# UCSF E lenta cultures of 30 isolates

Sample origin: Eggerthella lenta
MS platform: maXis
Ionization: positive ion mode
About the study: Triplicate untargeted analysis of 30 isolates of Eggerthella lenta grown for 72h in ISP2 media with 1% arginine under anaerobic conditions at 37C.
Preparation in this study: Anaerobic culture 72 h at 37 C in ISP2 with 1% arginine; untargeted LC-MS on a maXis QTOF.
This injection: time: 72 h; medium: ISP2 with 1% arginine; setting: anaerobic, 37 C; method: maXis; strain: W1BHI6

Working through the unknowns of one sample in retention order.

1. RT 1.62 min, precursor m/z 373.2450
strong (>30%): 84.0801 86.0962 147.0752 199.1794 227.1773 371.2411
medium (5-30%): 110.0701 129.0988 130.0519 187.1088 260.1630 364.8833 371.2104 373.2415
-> Ion formula probably C17H33N4O5+. This scan alone may not settle the call.

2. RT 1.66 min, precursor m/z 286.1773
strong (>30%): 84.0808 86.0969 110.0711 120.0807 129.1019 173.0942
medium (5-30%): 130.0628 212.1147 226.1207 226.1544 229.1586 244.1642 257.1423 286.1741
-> C13H24N3O4+; most likely C13H23N3O4 as [M+H]+. No structure assigned. This scan alone may not settle the call. (p = 0.77).
Fragment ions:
286.1741: C13H24N3O4+ precursor
226.1544: C11H20N3O2+ loss of C2H4O2
226.1207: C12H18O4+•
212.1147: C10H16N2O3+•
173.0942: C10H11N3+•
129.1019: C6H13N2O+ loss of C7H11NO3
120.0807: C8H10N+ loss of C5H14N2O4
110.0711: C5H8N3+ loss of C8H16O4
86.0969: C5H12N+
84.0808: C5H10N+

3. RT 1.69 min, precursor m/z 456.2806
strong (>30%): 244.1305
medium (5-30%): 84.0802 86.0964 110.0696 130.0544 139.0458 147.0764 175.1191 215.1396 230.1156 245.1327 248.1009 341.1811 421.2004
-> C21H38N5O6+; most likely C21H37N5O6 as [M+H]+. No structure assigned. This scan alone may not settle the call. (p = 0.84).
Fragment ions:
341.1811: C15H25N4O5+ loss of C6H13NO
244.1305: C10H18N3O4+
215.1396: C10H19N2O3+
175.1191: C6H15N4O2+
147.0764: C5H11N2O3+
86.0964: C5H12N+
84.0802: C5H10N+

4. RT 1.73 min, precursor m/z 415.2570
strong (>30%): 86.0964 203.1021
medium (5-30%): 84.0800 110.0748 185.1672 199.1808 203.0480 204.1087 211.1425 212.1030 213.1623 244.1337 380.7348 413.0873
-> Small ions: 86.0964 C5H12N+, 84.0800 C5H10N+. Commonly read as 86.0964 (leucine or isoleucine immonium), 84.0800 (lysine or pipecolate immonium), though other structures fit.

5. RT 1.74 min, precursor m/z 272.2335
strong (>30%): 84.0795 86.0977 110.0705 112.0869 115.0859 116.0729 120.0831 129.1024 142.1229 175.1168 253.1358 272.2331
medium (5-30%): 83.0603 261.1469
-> Small ions: 115.0859 C5H11N2O+, 112.0869 C5H10N3+, 83.0603 C4H7N2+.

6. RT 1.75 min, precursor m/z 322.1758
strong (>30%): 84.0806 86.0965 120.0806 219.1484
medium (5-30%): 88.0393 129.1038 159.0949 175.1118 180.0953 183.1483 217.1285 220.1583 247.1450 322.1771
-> C16H24N3O4+; most likely C16H23N3O4 as [M+H]+. No structure assigned. (p = 0.84).
Fragment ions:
322.1771: C16H24N3O4+ precursor
247.1450: C14H19N2O2+ loss of C2H5NO2
220.1583: C13H20N2O+•
219.1484: C13H19N2O+ loss of C3H5NO3
175.1118: C12H15O+ loss of C4H9N3O3
120.0806: C8H10N+
88.0393: C3H6NO2+
86.0965: C5H12N+
84.0806: C5H10N+
Structure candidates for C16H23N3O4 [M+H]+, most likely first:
0.14 Phe-Val-Gly, CC(C)C(NC(=O)C(N)Cc1ccccc1)C(=O)NCC(=O)O
0.05 Phe-Gly-Val, CC(C)C(NC(=O)CNC(=O)C(N)Cc1ccccc1)C(=O)O
0.04 Val-Phe-Gly, CC(C)C(N)C(=O)NC(Cc1ccccc1)C(=O)NCC(=O)O
0.77 something else

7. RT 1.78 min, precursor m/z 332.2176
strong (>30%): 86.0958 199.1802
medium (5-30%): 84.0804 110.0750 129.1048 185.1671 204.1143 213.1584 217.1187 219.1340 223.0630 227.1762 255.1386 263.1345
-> Ion formula probably C15H30N3O5+. (p = 0.58).
Fragment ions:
227.1762: C12H23N2O2+ loss of C3H7NO3
219.1340: C9H19N2O4+ loss of C6H11NO
217.1187: C9H17N2O4+ loss of C6H13NO
199.1802: C11H23N2O+ loss of C4H7NO4
86.0958: C5H12N+
84.0804: C5H10N+
Structure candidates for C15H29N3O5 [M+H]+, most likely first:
0.14 Ile-Ile-Ser, CCC(C)C(N)C(=O)NC(C(=O)NC(CO)C(=O)O)C(C)CC
0.09 Ile-Leu-Ser, CCC(C)C(N)C(=O)NC(CC(C)C)C(=O)NC(CO)C(=O)O
0.06 Leu-Leu-Ser, CC(C)CC(N)C(=O)NC(CC(C)C)C(=O)NC(CO)C(=O)O
0.05 Leu-Ile-Ser, CCC(C)C(NC(=O)C(N)CC(C)C)C(=O)NC(CO)C(=O)O
0.05 Ile-Ser-Ile, CCC(C)C(N)C(=O)NC(CO)C(=O)NC(C(=O)O)C(C)CC
0.61 something else

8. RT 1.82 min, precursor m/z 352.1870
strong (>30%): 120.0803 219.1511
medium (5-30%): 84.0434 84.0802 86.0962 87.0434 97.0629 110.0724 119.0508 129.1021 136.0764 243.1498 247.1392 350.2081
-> C17H26N3O5+; most likely C17H25N3O5 as [M+H]+. No structure assigned. This scan alone may not settle the call. (p = 0.78).
Fragment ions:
243.1498: C15H19N2O+ loss of C2H7NO4
136.0764: C8H10NO+
129.1021: C6H13N2O+
120.0803: C8H10N+
110.0724: C5H8N3+
87.0434: C4H7O2+
86.0962: C5H12N+
84.0802: C5H10N+
Structure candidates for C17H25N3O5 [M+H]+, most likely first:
0.24 Phe-Val-Ser, CC(C)C(NC(=O)C(N)Cc1ccccc1)C(=O)NC(CO)C(=O)O
0.12 Phe-Ser-Val, CC(C)C(NC(=O)C(CO)NC(=O)C(N)Cc1ccccc1)C(=O)O
0.05 Val-Phe-Ser, CC(C)C(N)C(=O)NC(Cc1ccccc1)C(=O)NC(CO)C(=O)O
0.59 something else

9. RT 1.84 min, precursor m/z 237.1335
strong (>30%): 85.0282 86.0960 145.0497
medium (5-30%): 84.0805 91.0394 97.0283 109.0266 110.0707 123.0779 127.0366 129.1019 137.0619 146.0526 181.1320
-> Small ions: 110.0707 C5H8N3+, 91.0394 C3H7O3+, 86.0960 C5H12N+, 84.0805 C5H10N+. Commonly read as 86.0960 (leucine or isoleucine immonium), 84.0805 (lysine or pipecolate immonium), though other structures fit.

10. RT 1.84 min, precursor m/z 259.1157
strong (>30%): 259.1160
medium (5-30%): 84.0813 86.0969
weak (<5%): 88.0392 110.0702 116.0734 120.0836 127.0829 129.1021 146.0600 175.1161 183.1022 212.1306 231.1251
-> Small ions: 88.0392 C3H6NO2+, 86.0969 C5H12N+, 84.0813 C5H10N+. Commonly read as 86.0969 (leucine or isoleucine immonium), 84.0813 (lysine or pipecolate immonium), though other structures fit.

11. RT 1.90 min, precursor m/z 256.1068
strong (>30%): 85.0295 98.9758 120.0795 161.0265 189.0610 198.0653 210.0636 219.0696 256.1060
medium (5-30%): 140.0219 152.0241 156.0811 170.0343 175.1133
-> Small ions: 156.0811 C11H10N+, 85.0295 C4H5O2+.

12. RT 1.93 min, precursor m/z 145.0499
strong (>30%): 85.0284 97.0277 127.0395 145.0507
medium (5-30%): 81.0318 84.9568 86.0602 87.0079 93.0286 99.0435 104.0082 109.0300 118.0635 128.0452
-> The ion is C6H9O4+. This scan alone may not settle the call. (p = 0.98).
Fragment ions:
145.0507: C6H9O4+ precursor
127.0395: C6H7O3+ loss of H2O
99.0435: C5H7O2+ loss of CH2O2
97.0277: C5H5O2+ loss of CH4O2
87.0079: C3H3O3+ loss of C3H6O
85.0284: C4H5O2+ loss of C2H4O2

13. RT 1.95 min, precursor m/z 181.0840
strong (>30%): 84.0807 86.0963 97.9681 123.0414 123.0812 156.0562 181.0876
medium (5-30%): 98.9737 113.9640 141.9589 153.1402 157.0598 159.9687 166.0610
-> Likely inorganic or metal-containing ion. This scan alone may not settle the call. (p = 0.78)

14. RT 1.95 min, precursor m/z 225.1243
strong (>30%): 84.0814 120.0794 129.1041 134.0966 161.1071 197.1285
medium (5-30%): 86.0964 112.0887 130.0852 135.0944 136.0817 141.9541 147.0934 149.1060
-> Ion formula probably C11H17N2O3+. (p = 0.81).
Fragment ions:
197.1285: C10H17N2O2+ loss of CO
161.1071: C10H13N2+ loss of CH2O2 + H2O
134.0966: C9H12N+ loss of C2H5NO3
86.0964: C5H12N+ loss of C6H5NO3
84.0814: C5H10N+ loss of C6H7NO3

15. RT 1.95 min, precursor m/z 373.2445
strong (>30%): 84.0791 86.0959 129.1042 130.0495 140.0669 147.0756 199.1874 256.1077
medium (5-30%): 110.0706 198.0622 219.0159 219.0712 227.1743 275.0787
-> Ion formula probably C17H33N4O5+. This scan alone may not settle the call.

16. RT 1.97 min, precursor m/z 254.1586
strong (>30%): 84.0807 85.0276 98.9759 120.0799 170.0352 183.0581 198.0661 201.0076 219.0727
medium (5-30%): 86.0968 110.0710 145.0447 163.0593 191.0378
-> Ion formula probably C10H24NO6+. Another ion of the same compound would help confirm this. Much of the strong signal is not assigned to this ion.

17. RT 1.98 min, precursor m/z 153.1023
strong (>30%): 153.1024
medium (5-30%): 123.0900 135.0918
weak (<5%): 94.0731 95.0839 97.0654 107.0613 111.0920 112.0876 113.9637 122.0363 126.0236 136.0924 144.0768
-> C8H13N2O+; most likely C8H12N2O as [M+H]+. No structure assigned. (p = 0.73).
Fragment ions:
153.1024: C8H13N2O+ precursor
135.0918: C8H11N2+ loss of H2O
111.0920: C6H11N2+ loss of C2H2O
107.0613: C6H7N2+ loss of C2H6O
97.0654: C6H9O+ loss of C2H4N2

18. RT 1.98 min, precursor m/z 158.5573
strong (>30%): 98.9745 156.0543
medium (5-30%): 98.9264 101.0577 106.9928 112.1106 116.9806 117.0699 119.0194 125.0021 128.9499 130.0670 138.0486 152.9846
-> Unassigned.

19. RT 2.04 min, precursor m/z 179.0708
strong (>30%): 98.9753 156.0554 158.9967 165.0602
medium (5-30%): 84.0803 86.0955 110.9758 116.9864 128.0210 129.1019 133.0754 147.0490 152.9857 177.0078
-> Unassigned.

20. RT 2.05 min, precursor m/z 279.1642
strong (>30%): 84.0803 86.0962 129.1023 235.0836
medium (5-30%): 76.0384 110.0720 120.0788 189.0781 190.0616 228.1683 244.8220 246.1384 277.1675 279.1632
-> Small ions: 86.0962 C5H12N+, 84.0803 C5H10N+. Commonly read as 86.0962 (leucine or isoleucine immonium), 84.0803 (lysine or pipecolate immonium), though other structures fit.

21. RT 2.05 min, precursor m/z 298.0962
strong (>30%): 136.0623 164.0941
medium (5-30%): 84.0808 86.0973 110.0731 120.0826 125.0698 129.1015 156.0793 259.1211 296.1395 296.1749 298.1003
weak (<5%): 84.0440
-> Tentatively 5'-methylthioadenosine, CSCC1OC(n2cnc3c(N)ncnc32)C(O)C1O or a related isomer (C11H15N5O3S, [M+H]+). This scan alone may not settle the call. (p = 0.51).
Fragment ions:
298.1003: C11H16N5O3S+ precursor
164.0941: C7H10N5+ loss of C4H6O3S
136.0623: C5H6N5+ loss of C6H10O3S
86.0973: C5H12N+
84.0808: C5H10N+
84.0440: C4H6NO+
Structure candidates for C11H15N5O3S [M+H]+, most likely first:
0.20 5'-methylthioadenosine, CSCC1OC(n2cnc3c(N)ncnc32)C(O)C1O
0.05 CSC1C(O)C(CO)OC1n1cnc2c(N)ncnc21
0.03 CC1(n2cnc3c(N)ncnc32)OC(CO)C(O)C1S
0.72 something else

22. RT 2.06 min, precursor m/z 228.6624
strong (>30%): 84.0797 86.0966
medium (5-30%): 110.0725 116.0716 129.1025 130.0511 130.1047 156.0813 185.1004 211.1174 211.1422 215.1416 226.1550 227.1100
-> No annotation.

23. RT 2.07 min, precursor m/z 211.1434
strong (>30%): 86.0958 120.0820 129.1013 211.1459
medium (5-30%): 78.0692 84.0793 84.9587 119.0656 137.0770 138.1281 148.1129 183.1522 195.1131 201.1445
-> The ion is C11H19N2O2+. This scan alone may not settle the call.

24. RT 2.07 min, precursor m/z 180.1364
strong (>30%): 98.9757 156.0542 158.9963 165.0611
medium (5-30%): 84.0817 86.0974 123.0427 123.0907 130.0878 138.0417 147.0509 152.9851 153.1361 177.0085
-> Small ions: 86.0974 C5H12N+, 84.0817 C5H10N+. Commonly read as 86.0974 (leucine or isoleucine immonium), 84.0817 (lysine or pipecolate immonium), though other structures fit.

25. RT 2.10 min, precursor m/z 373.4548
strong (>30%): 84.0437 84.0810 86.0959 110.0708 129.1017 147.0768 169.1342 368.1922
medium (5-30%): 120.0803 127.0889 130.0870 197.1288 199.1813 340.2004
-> Small ions: 169.1342 C9H17N2O+, 147.0768 C5H11N2O3+, 130.0870 C6H12NO2+, 120.0803 C8H10N+, 110.0708 C5H8N3+, 86.0959 C5H12N+, 84.0810 C5H10N+. Commonly read as 120.0803 (phenylalanine immonium), 110.0708 (histidine immonium), 86.0959 (leucine or isoleucine immonium), though other structures fit.

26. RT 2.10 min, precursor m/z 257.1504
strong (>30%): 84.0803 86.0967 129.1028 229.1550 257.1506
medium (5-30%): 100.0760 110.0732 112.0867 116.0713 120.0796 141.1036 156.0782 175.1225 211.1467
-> Ion formula probably C12H21N2O4+. (p = 0.81).
Fragment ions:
257.1506: C12H21N2O4+ precursor
229.1550: C11H21N2O3+ loss of CO
175.1225: C11H15N2+ loss of CH6O4
129.1028: C6H13N2O+ loss of C6H8O3
116.0713: C5H10NO2+ loss of C7H11NO2
100.0760: C5H10NO+ loss of C7H11NO3
86.0967: C5H12N+ loss of C7H9NO4
84.0803: C5H10N+ loss of C7H11NO4

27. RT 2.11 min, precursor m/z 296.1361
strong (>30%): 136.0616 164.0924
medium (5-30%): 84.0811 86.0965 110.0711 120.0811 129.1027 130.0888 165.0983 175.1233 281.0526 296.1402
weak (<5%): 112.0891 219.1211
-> Tentatively N6,N6-Dimethyladenosine, CN(C)c1ncnc2c1ncn2C1OC(CO)C(O)C1O or a related isomer (C12H17N5O4, [M+H]+). (p = 0.61).
Fragment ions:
175.1233: C11H15N2+ loss of CH3N3O4
129.1027: C6H13N2O+ loss of C6H5N3O3
120.0811: C8H10N+ loss of C4H8N4O4
110.0711: C5H8N3+ loss of C7H10N2O4
86.0965: C5H12N+
84.0811: C5H10N+
Structure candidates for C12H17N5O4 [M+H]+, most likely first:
0.30 n6-ethyladenosine, CCNc1ncnc2c1ncn2C1OC(CO)C(O)C1O
0.07 N6,N6-Dimethyladenosine, CN(C)c1ncnc2c1ncn2C1OC(CO)C(O)C1O
0.63 something else

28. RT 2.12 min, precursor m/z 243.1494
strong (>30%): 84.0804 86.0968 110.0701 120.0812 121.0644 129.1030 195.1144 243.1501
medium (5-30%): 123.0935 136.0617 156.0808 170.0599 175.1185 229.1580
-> C15H19N2O+; most likely C15H18N2O as [M+H]+. No structure assigned. This scan alone may not settle the call. (p = 0.74).
Fragment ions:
243.1501: C15H19N2O+ precursor
170.0599: C11H8NO+ loss of C4H11N
156.0808: C11H10N+ loss of C4H9NO
129.1030: C6H13N2O+ loss of C9H6
121.0644: C8H9O+ loss of C7H10N2
120.0812: C8H10N+ loss of C7H9NO
86.0968: C5H12N+ loss of C10H7NO
84.0804: C5H10N+ loss of C10H9NO

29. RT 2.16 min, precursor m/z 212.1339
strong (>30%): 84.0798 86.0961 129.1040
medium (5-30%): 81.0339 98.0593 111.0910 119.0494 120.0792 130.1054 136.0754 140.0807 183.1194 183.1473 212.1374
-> No annotation.
